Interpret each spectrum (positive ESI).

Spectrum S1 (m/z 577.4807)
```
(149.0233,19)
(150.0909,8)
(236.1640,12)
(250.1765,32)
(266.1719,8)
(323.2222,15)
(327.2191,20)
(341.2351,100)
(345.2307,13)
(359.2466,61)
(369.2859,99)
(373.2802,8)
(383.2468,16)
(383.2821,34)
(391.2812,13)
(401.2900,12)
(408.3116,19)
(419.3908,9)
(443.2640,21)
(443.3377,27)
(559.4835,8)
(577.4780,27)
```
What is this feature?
Tentative composition C36H65O5+. A better scan would help confirm this. Elutes at 3.2 min.

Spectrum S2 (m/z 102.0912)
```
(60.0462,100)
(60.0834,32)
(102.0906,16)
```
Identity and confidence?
Tentative composition C5H12NO+. Some main peaks are unassigned, so the spectrum may be mixed. Elutes at 3.4 min.

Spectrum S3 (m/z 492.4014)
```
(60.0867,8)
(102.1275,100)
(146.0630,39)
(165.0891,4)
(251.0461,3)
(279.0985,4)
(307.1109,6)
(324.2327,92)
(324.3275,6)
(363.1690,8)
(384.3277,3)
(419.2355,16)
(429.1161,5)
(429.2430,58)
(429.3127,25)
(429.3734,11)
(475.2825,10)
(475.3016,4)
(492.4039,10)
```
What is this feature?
Tentative composition C30H54NO4+. A better scan would help confirm this. Elutes at 3.6 min.

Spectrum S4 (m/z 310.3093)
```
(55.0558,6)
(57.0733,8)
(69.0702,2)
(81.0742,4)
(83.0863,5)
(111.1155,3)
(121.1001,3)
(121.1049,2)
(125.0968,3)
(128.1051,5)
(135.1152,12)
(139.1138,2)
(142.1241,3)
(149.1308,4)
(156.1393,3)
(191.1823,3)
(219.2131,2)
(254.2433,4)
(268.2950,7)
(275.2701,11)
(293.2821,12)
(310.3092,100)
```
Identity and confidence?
The ion is C20H40NO+. A better scan would help confirm this. Elutes at 3.6 min.

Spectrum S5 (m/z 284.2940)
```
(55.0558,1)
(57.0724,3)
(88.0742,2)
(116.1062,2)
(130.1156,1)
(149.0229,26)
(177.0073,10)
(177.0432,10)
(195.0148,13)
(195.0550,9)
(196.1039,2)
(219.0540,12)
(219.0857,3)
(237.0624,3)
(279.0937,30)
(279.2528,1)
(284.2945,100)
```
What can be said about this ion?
The ion is C18H38NO+. Some main peaks are unassigned, so the spectrum may be mixed. Elutes at 3.5 min.

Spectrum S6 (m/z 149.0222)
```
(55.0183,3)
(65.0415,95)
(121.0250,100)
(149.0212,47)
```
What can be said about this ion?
Tentative composition C8H5O3+. Elutes at 3.5 min.

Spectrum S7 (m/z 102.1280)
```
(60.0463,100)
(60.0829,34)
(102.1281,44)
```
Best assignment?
Tentative composition C6H16N+. Some main peaks are unassigned, so the spectrum may be mixed. Elutes at 3.6 min.

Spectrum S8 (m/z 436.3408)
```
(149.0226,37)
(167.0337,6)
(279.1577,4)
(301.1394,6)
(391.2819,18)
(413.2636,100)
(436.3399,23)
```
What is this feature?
The ion is C26H46NO4+. A better scan would help confirm this. Some main peaks are unassigned, so the spectrum may be mixed. Elutes at 3.4 min.

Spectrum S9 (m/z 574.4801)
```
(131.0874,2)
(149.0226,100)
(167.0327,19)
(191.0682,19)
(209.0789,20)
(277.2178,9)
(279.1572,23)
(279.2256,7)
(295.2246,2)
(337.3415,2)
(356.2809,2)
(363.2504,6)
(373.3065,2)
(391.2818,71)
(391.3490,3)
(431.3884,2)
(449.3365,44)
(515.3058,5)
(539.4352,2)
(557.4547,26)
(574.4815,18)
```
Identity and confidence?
Tentative composition C36H64NO4+. Estimated probability 0.55. Elutes at 3.5 min.
Fragment ions: 149.0226 = C8H5O3+ | 167.0327 = C8H7O4+ | 277.2178 = C18H29O2+ | 279.1572 = C16H23O4+ | 363.2504 = C22H35O4+ | 391.2818 = C24H39O4+ | 557.4547 = C36H61O4+ | 574.4815 = C36H64NO4+ (precursor)

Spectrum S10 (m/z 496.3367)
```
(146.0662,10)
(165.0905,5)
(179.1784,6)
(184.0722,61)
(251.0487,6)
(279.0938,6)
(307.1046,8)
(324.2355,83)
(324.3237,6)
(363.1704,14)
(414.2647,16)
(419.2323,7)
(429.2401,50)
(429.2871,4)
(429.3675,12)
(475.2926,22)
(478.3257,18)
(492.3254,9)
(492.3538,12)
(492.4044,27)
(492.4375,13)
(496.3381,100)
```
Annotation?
Tentative composition C24H51NO7P+. Elutes at 3.6 min.

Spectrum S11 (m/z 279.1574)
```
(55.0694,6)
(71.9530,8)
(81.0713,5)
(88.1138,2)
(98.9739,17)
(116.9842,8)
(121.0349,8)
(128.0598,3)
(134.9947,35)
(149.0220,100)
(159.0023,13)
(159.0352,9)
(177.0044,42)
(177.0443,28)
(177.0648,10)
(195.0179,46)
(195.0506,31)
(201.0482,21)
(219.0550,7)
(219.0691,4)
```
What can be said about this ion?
C16H23O4+; most likely C16H22O4 as [M+H]+. No structure assigned. Some main peaks are unassigned, so the spectrum may be mixed. Elutes at 3.5 min.

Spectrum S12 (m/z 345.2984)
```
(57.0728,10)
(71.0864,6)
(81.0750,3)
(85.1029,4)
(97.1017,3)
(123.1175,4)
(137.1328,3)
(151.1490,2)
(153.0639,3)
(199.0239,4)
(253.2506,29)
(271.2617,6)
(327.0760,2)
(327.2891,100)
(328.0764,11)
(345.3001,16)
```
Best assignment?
Tentatively the lipid MG 17:0 (C20H40O4, [M+H]+). Estimated probability 0.62. Elutes at 3.3 min.
Fragment ions: 71.0864 = C5H11+ | 253.2506 = C17H33O+ | 271.2617 = C17H35O2+ | 327.2891 = C20H39O3+ | 345.3001 = C20H41O4+ (precursor)

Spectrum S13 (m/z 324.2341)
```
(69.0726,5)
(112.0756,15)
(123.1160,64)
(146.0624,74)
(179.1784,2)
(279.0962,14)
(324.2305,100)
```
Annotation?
Ranked ion formulas (unconfirmed): C19H34NOS+, score 0.88. If right, neutral C19H33NOS, [M+H]+. Under C19H34NOS+: fragments: 146.0624 C6H12NOS+, 123.1160 C9H15+, 112.0756 C6H10NO+. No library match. Elutes at 3.5 min.

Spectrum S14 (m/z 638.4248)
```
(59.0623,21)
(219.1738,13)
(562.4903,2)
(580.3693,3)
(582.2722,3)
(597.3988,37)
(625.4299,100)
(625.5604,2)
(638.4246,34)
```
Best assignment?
Tentative composition C36H56N5O5+. Another ion of the same compound would help confirm this. Some main peaks are unassigned, so the spectrum may be mixed. Elutes at 3.4 min.

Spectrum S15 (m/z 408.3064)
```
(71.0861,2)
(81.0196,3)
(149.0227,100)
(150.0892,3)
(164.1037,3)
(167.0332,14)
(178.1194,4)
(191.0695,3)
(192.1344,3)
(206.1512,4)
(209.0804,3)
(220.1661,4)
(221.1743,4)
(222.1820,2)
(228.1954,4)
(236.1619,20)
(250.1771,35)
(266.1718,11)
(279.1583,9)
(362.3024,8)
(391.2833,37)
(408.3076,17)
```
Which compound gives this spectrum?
C24H42NO4+; most likely C24H38O4 as [M+NH4]+. No structure assigned. Class: Benzene and substituted derivatives. Estimated probability 0.85. Elutes at 3.4 min.
Chance of each structure for C24H38O4 [M+NH4]+: Bis(2-ethylhexyl) terephthalate, CCCCC(CC)COC(=O)c1ccc(C(=O)OCC(CC)CCCC)cc1, p=0.30 | bis(2-ethylhexyl) benzene-1,3-dicarboxylate, CCCCC(CC)COC(=O)c1cccc(C(=O)OCC(CC)CCCC)c1, p=0.09 | dioctyl benzene-1,4-dicarboxylate, CCCCCCCCOC(=O)c1ccc(C(=O)OCCCCCCCC)cc1, p=0.06 | bis(6-methylheptyl) benzene-1,3-dicarboxylate, CC(C)CCCCCOC(=O)c1cccc(C(=O)OCCCCCC(C)C)c1, p=0.04 | dioctyl benzene-1,3-dicarboxylate, CCCCCCCCOC(=O)c1cccc(C(=O)OCCCCCCCC)c1, p=0.04 | something else, p=0.47
Fragment ions: 149.0227 = C8H5O3+ | 167.0332 = C8H7O4+ | 221.1743 = C11H25O4+ | 279.1583 = C16H23O4+ | 391.2833 = C24H39O4+ | 408.3076 = C24H42NO4+ (precursor)

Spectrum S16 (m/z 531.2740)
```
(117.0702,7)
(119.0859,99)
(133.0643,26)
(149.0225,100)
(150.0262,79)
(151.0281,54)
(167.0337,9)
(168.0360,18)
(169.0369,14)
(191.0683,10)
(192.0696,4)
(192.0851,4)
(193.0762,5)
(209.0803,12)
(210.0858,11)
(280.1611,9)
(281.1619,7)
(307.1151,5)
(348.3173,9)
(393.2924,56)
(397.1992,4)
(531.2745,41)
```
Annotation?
Fragments with one fitting formula: 119.0859 C9H11+, 117.0702 C9H9+. No confident formula. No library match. Elutes at 3.6 min.

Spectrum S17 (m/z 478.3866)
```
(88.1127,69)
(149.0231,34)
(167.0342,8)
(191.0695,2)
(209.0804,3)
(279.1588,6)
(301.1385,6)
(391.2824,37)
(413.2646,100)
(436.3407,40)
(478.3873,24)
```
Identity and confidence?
Tentative composition C29H52NO4+. A better scan would help confirm this. Estimated probability 0.78. Elutes at 3.4 min.
Fragment ions: 88.1127 = C5H14N+ | 149.0231 = C8H5O3+ | 167.0342 = C8H7O4+ | 279.1588 = C16H23O4+ | 391.2824 = C24H39O4+ | 436.3407 = C26H46NO4+ | 478.3873 = C29H52NO4+ (precursor)

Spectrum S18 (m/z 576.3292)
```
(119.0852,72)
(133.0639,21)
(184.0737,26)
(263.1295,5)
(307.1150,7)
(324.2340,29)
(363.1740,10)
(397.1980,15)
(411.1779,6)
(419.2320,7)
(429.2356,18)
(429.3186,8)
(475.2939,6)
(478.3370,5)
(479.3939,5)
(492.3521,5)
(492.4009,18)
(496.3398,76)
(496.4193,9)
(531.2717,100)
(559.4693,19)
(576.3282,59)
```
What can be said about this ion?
Neutral losses: C2H7N to 531.2717. Fragments with one fitting formula: 119.0852 C9H11+. No confident formula. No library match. Elutes at 3.6 min.

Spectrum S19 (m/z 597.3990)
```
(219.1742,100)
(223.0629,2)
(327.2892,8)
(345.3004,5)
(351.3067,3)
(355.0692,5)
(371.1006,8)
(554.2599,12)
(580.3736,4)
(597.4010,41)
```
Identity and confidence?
Tentatively Cn1c(=O)n(Cc2cc(C(C)(C)C)c(O)c(C(C)(C)C)c2)c(=O)n(Cc2cc(C(C)(C)C)c(O)c(C(C)(C)C)c2)c1=O (C34H49N3O5, [M+NH4]+). A better scan would help confirm this. Estimated probability 0.59. Elutes at 3.2 min.
Chance of each structure for C34H49N3O5 [M+NH4]+: Cn1c(=O)n(Cc2cc(C(C)(C)C)c(O)c(C(C)(C)C)c2)c(=O)n(Cc2cc(C(C)(C)C)c(O)c(C(C)(C)C)c2)c1=O, p=0.59 | something else, p=0.41
Fragment ions: 219.1742 = C15H23O+ | 327.2892 = C20H39O3+ | 597.4010 = C34H53N4O5+ (precursor)

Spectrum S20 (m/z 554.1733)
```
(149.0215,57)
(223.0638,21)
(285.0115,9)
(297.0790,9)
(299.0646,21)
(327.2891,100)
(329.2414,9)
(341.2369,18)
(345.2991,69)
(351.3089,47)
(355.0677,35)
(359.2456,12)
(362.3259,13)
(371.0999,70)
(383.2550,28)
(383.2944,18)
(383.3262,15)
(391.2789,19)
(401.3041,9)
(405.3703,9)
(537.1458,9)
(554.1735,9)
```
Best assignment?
Tentative composition C26H30FN3NaO6S+. A better scan would help confirm this. Some main peaks are unassigned, so the spectrum may be mixed. Elutes at 3.2 min.

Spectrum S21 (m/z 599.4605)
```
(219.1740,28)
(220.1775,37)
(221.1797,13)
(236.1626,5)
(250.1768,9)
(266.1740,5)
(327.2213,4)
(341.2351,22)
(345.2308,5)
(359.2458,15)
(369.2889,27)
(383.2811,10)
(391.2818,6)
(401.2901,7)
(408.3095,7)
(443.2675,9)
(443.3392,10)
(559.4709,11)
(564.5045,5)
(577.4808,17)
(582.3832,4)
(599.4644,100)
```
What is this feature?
Tentative composition C36H64NaO5+. Another ion of the same compound would help confirm this. Elutes at 3.2 min.

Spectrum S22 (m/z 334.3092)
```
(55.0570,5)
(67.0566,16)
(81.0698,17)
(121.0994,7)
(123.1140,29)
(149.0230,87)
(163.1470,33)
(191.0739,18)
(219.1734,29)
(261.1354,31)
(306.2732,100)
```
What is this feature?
Tentative composition C22H40NO+. Some main peaks are unassigned, so the spectrum may be mixed. Elutes at 3.5 min.

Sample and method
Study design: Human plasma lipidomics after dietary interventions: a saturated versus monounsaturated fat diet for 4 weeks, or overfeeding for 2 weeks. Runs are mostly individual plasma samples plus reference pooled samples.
Run details: run type: pooled QC
Study: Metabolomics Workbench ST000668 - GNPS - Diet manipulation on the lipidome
